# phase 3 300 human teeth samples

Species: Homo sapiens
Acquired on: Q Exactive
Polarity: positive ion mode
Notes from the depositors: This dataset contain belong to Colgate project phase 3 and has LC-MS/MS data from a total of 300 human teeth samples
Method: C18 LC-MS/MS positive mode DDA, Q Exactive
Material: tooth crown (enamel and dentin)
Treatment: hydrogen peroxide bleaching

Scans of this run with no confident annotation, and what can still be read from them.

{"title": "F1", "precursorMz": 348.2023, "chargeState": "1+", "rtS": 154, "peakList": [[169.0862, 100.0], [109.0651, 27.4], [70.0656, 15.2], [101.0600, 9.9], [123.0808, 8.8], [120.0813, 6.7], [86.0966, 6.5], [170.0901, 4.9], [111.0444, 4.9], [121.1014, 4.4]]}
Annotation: Likely formula C16H26O7 ([M+NH4]+, ion C16H30NO7+). (p = 0.79).
Fragment ions: 169.0862 C9H13O3+; 123.0808 C8H11O+; 121.1014 C9H13+; 111.0444 C6H7O2+; 109.0651 C7H9O+; 101.0600 C5H9O2+

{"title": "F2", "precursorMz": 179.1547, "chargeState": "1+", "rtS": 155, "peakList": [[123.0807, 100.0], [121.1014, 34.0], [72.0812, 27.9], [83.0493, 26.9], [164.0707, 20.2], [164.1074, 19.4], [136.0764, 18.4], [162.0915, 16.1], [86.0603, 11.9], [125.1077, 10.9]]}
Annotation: Composition C11H19N2+; not identified further. This scan alone may not settle the call. Some main peaks are unassigned, so the spectrum may be mixed.

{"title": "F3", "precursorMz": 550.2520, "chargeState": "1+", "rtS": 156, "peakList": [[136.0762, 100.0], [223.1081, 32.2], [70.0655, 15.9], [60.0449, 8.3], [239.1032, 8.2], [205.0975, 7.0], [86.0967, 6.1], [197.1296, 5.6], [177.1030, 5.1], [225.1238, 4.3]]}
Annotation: Tentative composition C25H36N5O9+. (p = 0.61).
Fragment ions: 239.1032 C11H15N2O4+; 225.1238 C11H17N2O3+; 223.1081 C11H15N2O3+; 205.0975 C11H13N2O2+; 197.1296 C10H17N2O2+; 177.1030 C10H13N2O+; 136.0762 C8H10NO+; 86.0967 C5H12N+; 70.0655 C4H8N+; 60.0449 C2H6NO+

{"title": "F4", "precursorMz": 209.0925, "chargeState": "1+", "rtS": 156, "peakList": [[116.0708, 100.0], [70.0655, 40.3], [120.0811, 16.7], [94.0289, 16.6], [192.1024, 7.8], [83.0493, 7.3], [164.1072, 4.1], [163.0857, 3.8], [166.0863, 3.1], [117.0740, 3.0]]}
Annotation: [M+H]+ of C10H12N2O3; a weak lead is 1-(1H-pyrrole-2-carbonyl)pyrrolidine-2-carboxylic acid, O=C(O)C1CCCN1C(=O)c1ccc[nH]1 or something close to it. Likely class: Carboxylic acids and derivatives. (p = 0.51).
Chance of each structure for C10H12N2O3 [M+H]+: 1-(1H-pyrrole-2-carbonyl)pyrrolidine-2-carboxylic acid, O=C(O)C1CCCN1C(=O)c1ccc[nH]1, p=35%; not listed, p=65%
Fragment ions: 120.0811 C8H10N+; 116.0708 C5H10NO2+; 94.0289 C5H4NO+; 83.0493 C5H7O+; 70.0655 C4H8N+

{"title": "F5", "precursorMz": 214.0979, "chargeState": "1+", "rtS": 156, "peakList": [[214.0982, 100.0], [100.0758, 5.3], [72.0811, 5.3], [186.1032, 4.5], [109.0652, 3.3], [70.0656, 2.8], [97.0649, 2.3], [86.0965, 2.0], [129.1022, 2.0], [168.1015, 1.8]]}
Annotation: Tentative composition C12H12N3O+. This ion alone may not settle the call.

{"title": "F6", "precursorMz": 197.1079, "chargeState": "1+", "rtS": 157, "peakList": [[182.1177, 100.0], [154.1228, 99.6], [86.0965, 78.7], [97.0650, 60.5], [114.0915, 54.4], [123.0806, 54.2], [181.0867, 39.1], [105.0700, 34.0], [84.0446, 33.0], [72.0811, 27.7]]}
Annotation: Tentative composition C13H13N2+. This ion alone may not settle the call. Some main peaks are unassigned, so the spectrum may be mixed.

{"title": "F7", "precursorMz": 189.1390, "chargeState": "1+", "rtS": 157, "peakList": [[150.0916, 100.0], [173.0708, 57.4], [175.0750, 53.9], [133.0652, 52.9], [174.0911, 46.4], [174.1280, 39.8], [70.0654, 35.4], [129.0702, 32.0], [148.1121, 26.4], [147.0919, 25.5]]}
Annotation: Tentative composition C12H17N2+. This scan alone may not settle the call. Some main peaks are unassigned, so the spectrum may be mixed.

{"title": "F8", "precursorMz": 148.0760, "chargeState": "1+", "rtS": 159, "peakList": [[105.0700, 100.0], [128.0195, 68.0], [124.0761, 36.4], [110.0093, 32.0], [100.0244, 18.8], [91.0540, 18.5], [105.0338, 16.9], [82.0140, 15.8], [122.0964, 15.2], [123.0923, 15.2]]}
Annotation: Tentative composition C9H10NO+.
